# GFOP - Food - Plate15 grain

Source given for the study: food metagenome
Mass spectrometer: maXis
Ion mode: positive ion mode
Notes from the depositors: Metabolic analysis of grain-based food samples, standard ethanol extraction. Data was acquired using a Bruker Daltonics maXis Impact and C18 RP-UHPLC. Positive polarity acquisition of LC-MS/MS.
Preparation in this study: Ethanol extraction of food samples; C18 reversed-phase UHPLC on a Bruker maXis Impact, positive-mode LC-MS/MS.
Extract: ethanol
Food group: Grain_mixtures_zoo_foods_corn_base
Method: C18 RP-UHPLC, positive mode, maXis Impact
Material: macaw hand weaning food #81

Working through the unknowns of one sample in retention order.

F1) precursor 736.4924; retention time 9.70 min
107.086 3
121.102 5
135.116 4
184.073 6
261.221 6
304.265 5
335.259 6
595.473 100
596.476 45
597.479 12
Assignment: The ion is C41H71NO8P+.

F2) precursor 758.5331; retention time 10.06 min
184.073 100 C5H15NO4P+
185.076 5
261.220 4
339.294 5
517.429 4 C33H57O4+
599.498 15
600.510 6
615.502 5 C39H67O5+
617.514 40 C39H69O5+
618.518 14
Assignment: Tentative composition C41H77NO9P+. Class: Glycerophospholipids.

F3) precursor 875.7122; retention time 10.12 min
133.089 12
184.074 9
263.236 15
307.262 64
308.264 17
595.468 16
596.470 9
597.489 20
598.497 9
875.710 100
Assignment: Tentative composition C57H95O6+.

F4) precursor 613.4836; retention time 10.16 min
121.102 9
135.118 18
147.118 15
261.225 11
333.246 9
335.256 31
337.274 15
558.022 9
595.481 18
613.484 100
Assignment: Fragments with one fitting formula: 135.118 C10H15+, 121.102 C9H13+.

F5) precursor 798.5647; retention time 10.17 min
184.074 100 C5H15NO4P+
185.077 5
307.261 2
519.296 6
520.298 2
657.580 4
658.581 2
Assignment: Likely formula C44H80NO9P ([M+H]+, ion C44H81NO9P+). Class: Glycerophospholipids.

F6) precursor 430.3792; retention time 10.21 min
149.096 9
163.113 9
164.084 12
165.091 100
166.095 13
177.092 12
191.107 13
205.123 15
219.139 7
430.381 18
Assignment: Tentative composition C29H49O2+. What was isolated is the M+1 isotope of that ion.

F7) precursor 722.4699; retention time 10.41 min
120.966 13
164.010 31
263.236 8
559.473 20
581.452 25
582.455 8
585.489 100 C36H66NaO4+
586.489 24
679.433 12 C36H65NaO8P+ (loss of C2H5N)
722.474 14 precursor
Assignment: Tentative composition C38H70NNaO8P+.

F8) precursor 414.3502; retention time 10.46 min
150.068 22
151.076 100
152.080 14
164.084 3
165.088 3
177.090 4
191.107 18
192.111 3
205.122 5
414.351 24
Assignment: Candidate ion formulas, none certain: C24H49NO2P+ (score 0.15, explains 62%).

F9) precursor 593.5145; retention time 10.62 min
109.101 9 C8H13+
239.237 8 C16H31O+
245.224 8
263.239 16 C18H31O+
313.273 100 C19H37O3+
314.277 22
337.274 70 C21H37O3+
338.277 16
575.502 23 C37H67O4+ (loss of H2O)
576.509 10
Assignment: Tentative composition C37H69O5+.

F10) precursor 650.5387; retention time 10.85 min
125.097 10 C8H13O+
229.143 10 C12H21O4+
261.218 16
279.230 12
319.229 16 C20H31O3+
337.273 100 C21H37O3+
338.282 21
353.270 33 C21H37O4+
615.498 21 C39H67O5+ (loss of H2O + NH3)
616.502 9
Assignment: Likely formula C39H68O6 ([M+NH4]+, ion C39H72NO6+). Class: Glycerolipids.

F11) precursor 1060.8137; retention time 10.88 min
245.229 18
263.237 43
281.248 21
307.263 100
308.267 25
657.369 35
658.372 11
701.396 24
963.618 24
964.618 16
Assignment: Unknown.

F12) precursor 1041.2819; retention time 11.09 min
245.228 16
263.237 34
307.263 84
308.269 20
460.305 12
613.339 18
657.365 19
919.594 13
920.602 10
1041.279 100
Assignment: Unassigned.

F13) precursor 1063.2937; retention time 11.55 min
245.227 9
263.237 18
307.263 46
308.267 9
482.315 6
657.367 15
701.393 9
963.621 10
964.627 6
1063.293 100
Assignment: Not annotated.

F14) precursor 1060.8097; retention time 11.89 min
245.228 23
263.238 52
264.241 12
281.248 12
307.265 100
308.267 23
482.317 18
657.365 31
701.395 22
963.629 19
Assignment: Unknown.

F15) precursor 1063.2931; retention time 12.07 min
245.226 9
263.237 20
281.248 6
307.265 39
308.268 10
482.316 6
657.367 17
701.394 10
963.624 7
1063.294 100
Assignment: Unassigned.

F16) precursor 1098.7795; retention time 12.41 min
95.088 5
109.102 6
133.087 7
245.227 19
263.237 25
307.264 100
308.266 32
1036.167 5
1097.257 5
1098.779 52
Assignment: Fragments with one fitting formula: 133.087 C6H13O3+, 109.102 C8H13+.

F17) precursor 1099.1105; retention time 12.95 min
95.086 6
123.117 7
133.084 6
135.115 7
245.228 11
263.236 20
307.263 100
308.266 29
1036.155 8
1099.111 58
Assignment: Fragments with one fitting formula: 123.117 C9H15+, 95.086 C7H11+.

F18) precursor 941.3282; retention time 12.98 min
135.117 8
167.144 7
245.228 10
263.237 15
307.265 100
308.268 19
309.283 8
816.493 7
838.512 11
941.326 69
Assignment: Fragments with one fitting formula: 167.144 C11H19O+, 135.117 C10H15+.
